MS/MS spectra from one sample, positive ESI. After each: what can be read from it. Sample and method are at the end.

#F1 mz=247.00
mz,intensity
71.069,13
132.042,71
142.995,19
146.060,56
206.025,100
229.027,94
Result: Reads as inorganic or metal-containing ion. This scan alone may not settle the call. tR 137 s.

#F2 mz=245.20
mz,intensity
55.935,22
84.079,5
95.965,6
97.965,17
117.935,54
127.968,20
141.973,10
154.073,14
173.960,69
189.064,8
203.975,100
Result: Reads as inorganic or metal-containing ion. This scan alone may not settle the call. tR 137 s.

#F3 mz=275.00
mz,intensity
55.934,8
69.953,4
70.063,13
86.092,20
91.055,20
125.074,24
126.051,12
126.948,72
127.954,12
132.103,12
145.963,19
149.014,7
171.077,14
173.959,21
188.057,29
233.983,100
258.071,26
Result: Reads as inorganic or metal-containing ion. This scan alone may not settle the call. tR 137 s.

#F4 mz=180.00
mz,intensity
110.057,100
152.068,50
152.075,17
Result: Reads as inorganic or metal-containing ion. This scan alone may not settle the call. tR 137 s.

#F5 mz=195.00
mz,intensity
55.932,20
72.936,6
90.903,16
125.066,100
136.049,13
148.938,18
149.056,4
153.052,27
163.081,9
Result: Reads as inorganic or metal-containing ion. This scan alone may not settle the call. tR 137 s.

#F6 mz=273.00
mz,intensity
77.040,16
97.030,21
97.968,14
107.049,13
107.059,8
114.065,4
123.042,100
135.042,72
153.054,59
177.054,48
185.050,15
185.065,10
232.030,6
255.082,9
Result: Reads as inorganic or metal-containing ion. This scan alone may not settle the call. tR 137 s.

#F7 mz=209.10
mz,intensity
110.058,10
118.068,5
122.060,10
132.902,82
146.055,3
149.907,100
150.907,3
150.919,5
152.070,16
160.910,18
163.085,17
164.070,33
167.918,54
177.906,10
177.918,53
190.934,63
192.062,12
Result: Reads as inorganic or metal-containing ion. tR 137 s.

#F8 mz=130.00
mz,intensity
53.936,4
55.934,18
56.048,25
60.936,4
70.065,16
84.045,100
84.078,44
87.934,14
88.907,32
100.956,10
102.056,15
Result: Reads as inorganic or metal-containing ion. This scan alone may not settle the call. tR 137 s.

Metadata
Source: Mus musculus
MS platform: ABI Sciex 5600 TripleTOF
Preparation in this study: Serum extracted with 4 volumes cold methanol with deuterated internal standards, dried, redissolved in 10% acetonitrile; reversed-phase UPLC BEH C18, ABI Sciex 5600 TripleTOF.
Genotype: Ahr heterozygous (Ahr+/-)
Material: serum
Treatment: none (chow diet)
Sample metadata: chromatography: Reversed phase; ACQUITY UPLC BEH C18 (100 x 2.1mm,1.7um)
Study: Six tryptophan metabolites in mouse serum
